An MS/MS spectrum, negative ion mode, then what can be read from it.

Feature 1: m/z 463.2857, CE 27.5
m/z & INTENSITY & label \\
463.286 & 999 & C30H39O4- (precursor) \\
259.098 & 787 & C15H15O4- \\
231.102 & 532 & C14H15O3- \\
203.107 & 166 & C13H15O2- \\
260.103 & 30 &  \\
188.048 & 24 &  \\
59.012 & 21 &  \\
213.093 & 20 &  \\
159.045 & 17 &  \\
160.052 & 16 &  \\
325.145 & 13 &  \\
214.100 & 12 &  \\
219.066 & 11 &  \\
163.112 & 9 &  \\
Annotation: Tentative composition C30H39O4-. (p = 0.70).

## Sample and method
Species named by the depositors: Ginkgo biloba
MS platform: Q Exactive
Title: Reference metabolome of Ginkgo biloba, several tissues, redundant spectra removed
